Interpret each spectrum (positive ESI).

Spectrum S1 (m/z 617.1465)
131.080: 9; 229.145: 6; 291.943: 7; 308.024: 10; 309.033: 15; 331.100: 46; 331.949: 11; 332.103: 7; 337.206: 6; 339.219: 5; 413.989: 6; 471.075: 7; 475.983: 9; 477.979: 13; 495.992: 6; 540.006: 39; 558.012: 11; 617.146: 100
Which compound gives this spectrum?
[M+Na]+ of C27H30O15; a weak lead is kaempferol-3-O-rutinoside, CC1OC(OCC2OC(Oc3c(-c4ccc(O)cc4)oc4cc(O)cc(O)c4c3=O)C(O)C(O)C2O)C(O)C(O)C1O or something close to it. RT = 125 s

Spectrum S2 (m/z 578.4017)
107.082: 1; 127.042: 1; 147.116: 3 [C11H15+]; 159.114: 3; 161.133: 6 [C12H17+]; 253.194: 1 [C19H25+]; 255.177: 2; 255.211: 25 [C19H27+]; 256.215: 3; 273.222: 3 [C19H29O+]; 337.210: 2; 435.276: 6; 436.283: 2; 560.391: 9 [C33H54NO6+ (loss of H2O)]; 561.346: 1; 561.399: 2; 576.386: 3; 578.405: 100 [C33H56NO7+ precursor]
What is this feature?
[M+H]+ of C33H55NO7; a weak lead is CC1CCC2(NC1)OC1CC3C4CCC5CC(OC6OC(CO)C(O)C(O)C6O)CCC5(C)C4CCC3(C)C1C2C or something close to it. Class: Steroids and steroid derivatives. RT = 157 s.
Structure candidates for C33H55NO7 [M+H]+, most likely first: CC1CCC2(NC1)OC1CC3C4CCC5CC(OC6OC(CO)C(O)C(O)C6O)CCC5(C)C4CCC3(C)C1C2C: 0.69 | something else: 0.31

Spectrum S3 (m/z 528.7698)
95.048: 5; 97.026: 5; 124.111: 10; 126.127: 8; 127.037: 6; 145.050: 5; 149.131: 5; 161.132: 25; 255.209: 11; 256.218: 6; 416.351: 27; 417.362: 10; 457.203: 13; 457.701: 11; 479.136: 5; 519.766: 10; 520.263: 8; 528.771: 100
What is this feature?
Fragments with one fitting formula: 161.132 C12H17+, 149.131 C11H17+, 126.127 C8H16N+, 124.111 C8H14N+. RT = 159 s

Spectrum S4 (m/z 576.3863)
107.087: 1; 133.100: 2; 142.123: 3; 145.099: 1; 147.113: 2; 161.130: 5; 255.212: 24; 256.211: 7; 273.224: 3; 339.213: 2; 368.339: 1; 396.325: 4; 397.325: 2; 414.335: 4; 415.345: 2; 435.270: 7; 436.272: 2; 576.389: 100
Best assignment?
Ion formula C33H54NO7+; adduct and structure open. A better scan would help confirm this. RT = 167 s

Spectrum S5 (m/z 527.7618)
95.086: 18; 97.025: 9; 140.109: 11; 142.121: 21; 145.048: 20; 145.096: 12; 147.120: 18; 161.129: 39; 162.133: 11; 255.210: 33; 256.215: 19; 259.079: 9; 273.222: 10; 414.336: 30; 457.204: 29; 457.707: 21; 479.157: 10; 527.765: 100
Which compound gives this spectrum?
Fragments with one fitting formula: 145.096 C6H13N2O2+, 95.086 C7H11+. RT = 167 s

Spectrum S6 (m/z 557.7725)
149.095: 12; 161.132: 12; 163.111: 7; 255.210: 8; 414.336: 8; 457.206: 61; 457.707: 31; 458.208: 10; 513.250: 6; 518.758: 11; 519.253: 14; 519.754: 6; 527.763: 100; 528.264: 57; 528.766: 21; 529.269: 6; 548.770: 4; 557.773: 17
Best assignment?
Mass differences fit CH2O to 527.763. Fragments with one fitting formula: 161.132 C12H17+. RT = 184 s

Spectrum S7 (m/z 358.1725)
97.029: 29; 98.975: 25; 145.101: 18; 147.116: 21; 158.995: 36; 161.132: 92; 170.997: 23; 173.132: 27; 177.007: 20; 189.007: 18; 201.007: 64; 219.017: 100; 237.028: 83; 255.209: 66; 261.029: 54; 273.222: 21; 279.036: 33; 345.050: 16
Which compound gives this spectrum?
Likely calcium adduct ion: CaC10H30N4O7+. RT = 188 s

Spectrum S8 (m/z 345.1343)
165.069: 27 [C13H9+]; 166.077: 65 [C13H10+•]; 167.083: 7; 193.073: 5 [C7H14ClN2O2+]; 201.046: 100 [C13H10Cl+]; 202.047: 12; 203.044: 21
What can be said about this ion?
Likely De(carboxymethoxy) cetirizine acetic acid, O=C(O)CN1CCN(C(c2ccccc2)c2ccc(Cl)cc2)CC1 (C19H21ClN2O2, [M+H]+). Class: Benzene and substituted derivatives. RT = 241 s.
Structure candidates for C19H21ClN2O2 [M+H]+, most likely first: De(carboxymethoxy) cetirizine acetic acid, O=C(O)CN1CCN(C(c2ccccc2)c2ccc(Cl)cc2)CC1: 0.78 | something else: 0.22

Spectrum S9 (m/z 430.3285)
112.075: 55 [C6H10NO+]; 124.114: 4; 135.118: 4; 136.076: 7 [C8H10NO+]; 140.110: 5; 149.099: 5; 161.133: 15; 163.110: 5; 173.134: 4; 199.148: 4 [C15H19+]; 255.214: 7; 271.204: 17 [C19H27O+]; 273.220: 14 [C19H29O+]; 289.218: 12; 412.320: 97 [C27H42NO2+ (loss of H2O)]; 413.326: 30; 414.336: 100; 415.335: 16
What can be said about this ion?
C27H44NO3+; most likely C27H43NO3 as [M+H]+. No structure assigned. RT = 260 s

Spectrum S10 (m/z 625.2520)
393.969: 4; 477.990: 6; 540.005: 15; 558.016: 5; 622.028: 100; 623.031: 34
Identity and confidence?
Best ion formula, uncertain: C36H37N2O8+. Much of the strong signal is not assigned to this ion. RT = 262 s

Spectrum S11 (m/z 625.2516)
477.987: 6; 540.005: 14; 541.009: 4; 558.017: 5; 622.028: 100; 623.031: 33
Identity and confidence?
Best ion formula, uncertain: C36H37N2O8+. Much of the strong signal is not assigned to this ion. RT = 263 s

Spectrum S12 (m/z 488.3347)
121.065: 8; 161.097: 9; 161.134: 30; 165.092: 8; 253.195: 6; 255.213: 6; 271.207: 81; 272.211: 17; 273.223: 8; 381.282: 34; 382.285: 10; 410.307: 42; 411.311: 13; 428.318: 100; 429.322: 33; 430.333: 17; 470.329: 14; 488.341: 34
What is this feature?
Ion formula C29H46NO5+; adduct and structure open. A better scan would help confirm this. RT = 273 s

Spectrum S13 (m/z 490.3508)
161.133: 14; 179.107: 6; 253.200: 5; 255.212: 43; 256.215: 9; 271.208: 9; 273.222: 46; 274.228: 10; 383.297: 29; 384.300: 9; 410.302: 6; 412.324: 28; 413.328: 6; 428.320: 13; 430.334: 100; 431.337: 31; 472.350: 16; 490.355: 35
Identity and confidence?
Ion formula C29H48NO5+; adduct and structure open. A better scan would help confirm this. RT = 282 s

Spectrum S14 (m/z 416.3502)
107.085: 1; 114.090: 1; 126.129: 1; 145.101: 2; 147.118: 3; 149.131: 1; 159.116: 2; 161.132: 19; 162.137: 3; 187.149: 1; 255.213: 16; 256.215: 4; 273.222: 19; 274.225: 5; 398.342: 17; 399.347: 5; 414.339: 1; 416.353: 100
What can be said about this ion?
Ion formula C27H46NO2+; adduct and structure open. A better scan would help confirm this. RT = 288 s

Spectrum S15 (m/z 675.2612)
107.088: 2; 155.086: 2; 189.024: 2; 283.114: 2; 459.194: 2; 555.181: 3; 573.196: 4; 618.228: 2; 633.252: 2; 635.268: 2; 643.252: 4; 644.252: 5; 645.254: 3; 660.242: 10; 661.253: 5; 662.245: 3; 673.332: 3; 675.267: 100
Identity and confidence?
Mass differences fit CH2O to 645.254, C2H2O to 633.252. RT = 326 s

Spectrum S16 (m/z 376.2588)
105.068: 3; 126.055: 4 [C6H8NO2+]; 185.011: 2; 208.147: 5; 209.128: 29 [C11H17N2O2+]; 218.130: 10 [C14H18O2+•]; 219.112: 3 [C12H15N2O2+]; 274.187: 3; 275.142: 3; 275.173: 14 [C16H23N2O2+]; 276.184: 3; 292.200: 32 [C16H26N3O2+ (loss of C5H8O)]; 293.192: 13; 302.187: 43; 303.188: 9; 304.201: 3 [C17H26N3O2+ (loss of C4H8O)]; 358.242: 3; 376.258: 100 [C21H34N3O3+ precursor]
Which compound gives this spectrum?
[M+H]+ of C21H33N3O3; a weak lead is CC(C)(C)C(=O)Nc1cc(NC(=O)C(C)(C)C)cc(NC(=O)C(C)(C)C)c1 or something close to it. Class: Benzene and substituted derivatives. RT = 355 s.
Structure candidates for C21H33N3O3 [M+H]+, most likely first: CC(C)(C)C(=O)Nc1cc(NC(=O)C(C)(C)C)cc(NC(=O)C(C)(C)C)c1: 0.40 | something else: 0.60

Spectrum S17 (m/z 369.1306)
117.033: 19 [C8H5O+]; 135.045: 7; 136.051: 7; 145.028: 64 [C9H5O2+]; 146.032: 9; 151.077: 10; 161.059: 27 [C10H9O2+]; 177.054: 100 [C10H9O3+ feruloyl acylium]; 178.060: 13; 221.058: 16 [C15H9O2+]; 225.091: 6 [C15H13O2+]; 227.926: 6; 247.927: 6; 253.088: 23; 254.095: 7; 268.261: 19; 285.116: 15; 310.280: 7
Annotation?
Likely curcumin, COc1cc(C=CC(=O)CC(=O)C=Cc2ccc(O)c(OC)c2)ccc1O (C21H20O6, [M+H]+). A better scan would help confirm this. RT = 362 s.
Structure candidates for C21H20O6 [M+H]+, most likely first: curcumin, COc1cc(C=CC(=O)CC(=O)C=Cc2ccc(O)c(OC)c2)ccc1O: 0.81 | something else: 0.19

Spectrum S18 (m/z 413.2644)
107.087: 3; 119.084: 19 [C9H11+]; 123.042: 1 [C5H8NaO2+]; 135.080: 2 [C9H11O+]; 163.113: 1; 255.205: 1; 356.267: 1; 397.303: 1; 411.236: 1; 413.265: 100 [C24H38NaO4+ precursor]
Annotation?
C24H38NaO4+; most likely C24H38O4 as [M+Na]+. No structure assigned. Class: Steroids and steroid derivatives. A better scan would help confirm this. RT = 369 s.
Structure candidates for C24H38O4 [M+Na]+, most likely first: 3a,7k-chenodeoxy-cholic-acid, CC(CCC(=O)O)C1CCC2C3C(=O)CC4CC(O)CCC4(C)C3CCC12C: 0.10 | Apocholic acid, CC(CCC(=O)O)C1CCC2=C3CCC4CC(O)CCC4(C)C3CC(O)C21C: 0.06 | 12-Ketolithocholic acid, CC(CCC(=O)O)C1CCC2C3CCC4CC(O)CCC4(C)C3CC(=O)C12C: 0.06 | 7alpha-hydroxy-3-oxo-5beta-cholan-24-oate, CC(CCC(=O)O)C1CCC2C3C(O)CC4CC(=O)CCC4(C)C3CCC12C: 0.05 | something else: 0.73

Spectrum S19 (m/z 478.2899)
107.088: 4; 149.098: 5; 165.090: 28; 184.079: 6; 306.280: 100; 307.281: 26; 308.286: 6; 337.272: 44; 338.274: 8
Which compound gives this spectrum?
Ion formula C23H45NO7P+; adduct and structure open. A better scan would help confirm this. RT = 390 s

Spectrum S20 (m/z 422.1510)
241.103: 4; 242.107: 8 [C14H13FN3+]; 243.115: 5 [C11H19N2O2S+]; 256.123: 14 [C15H15FN3+]; 270.140: 100 [C16H17FN3+]; 271.143: 22; 284.158: 30; 342.163: 9; 344.177: 14 [C19H23FN3O2+ (loss of CH2O2S)]; 345.177: 4; 407.341: 5; 422.154: 47 [C20H25FN3O4S+ precursor]
Annotation?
[M+H]+ of C20H24FN3O4S; a weak lead is CC(C)c1nc(N(C)S(C)(=O)=O)nc(-c2ccc(F)cc2)c1C=CC1OCCO1 or something close to it. RT = 398 s

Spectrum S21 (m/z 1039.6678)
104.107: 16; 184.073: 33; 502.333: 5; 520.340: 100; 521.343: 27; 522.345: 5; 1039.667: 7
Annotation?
Best ion formula, uncertain: C52H101N2O14P2+. A better scan would help confirm this. Much of the strong signal is not assigned to this ion. RT = 415 s

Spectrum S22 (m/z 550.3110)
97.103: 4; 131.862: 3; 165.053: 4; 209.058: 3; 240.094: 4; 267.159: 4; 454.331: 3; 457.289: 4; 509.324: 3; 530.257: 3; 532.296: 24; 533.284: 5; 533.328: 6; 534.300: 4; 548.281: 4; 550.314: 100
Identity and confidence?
Ion formula C31H45NNaO6+; adduct and structure open. A better scan would help confirm this. RT = 431 s

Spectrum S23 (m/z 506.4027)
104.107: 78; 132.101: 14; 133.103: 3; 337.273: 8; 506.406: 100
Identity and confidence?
Fragments with one fitting formula: 104.107 C5H14NO+. Commonly read as 104.107 (choline), though other structures fit. Candidate ion formulas, none certain: C27H56NO7+ (51% of fragment height). RT = 436 s

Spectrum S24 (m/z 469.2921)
98.983: 32 [H4O4P+]; 107.083: 4; 109.100: 5 [C8H13+]; 149.092: 11; 150.095: 6; 155.009: 100 [C3H8O5P+]; 162.137: 6; 173.133: 6; 175.150: 7; 177.165: 6; 189.128: 9 [C13H17O+]; 189.166: 6; 203.176: 7; 205.159: 10 [C14H21O+]; 207.173: 6 [C14H23O+]; 215.178: 9 [C16H23+]; 219.169: 4; 229.049: 5
Which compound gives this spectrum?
Best ion formula, uncertain: C22H46O8P+. A better scan would help confirm this. RT = 483 s

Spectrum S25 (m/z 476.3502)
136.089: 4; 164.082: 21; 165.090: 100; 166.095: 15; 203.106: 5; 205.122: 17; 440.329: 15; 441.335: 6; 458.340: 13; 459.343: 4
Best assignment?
Mass differences fit H2O to 458.340, 2 H2O to 440.329. RT = 547 s

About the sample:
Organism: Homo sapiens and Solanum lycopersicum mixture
MS platform: maXis
Material: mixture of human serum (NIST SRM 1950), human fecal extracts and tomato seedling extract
Extract: 70/30 methanol/water, SPE Oasis HLB
Serum percent: 20
Study: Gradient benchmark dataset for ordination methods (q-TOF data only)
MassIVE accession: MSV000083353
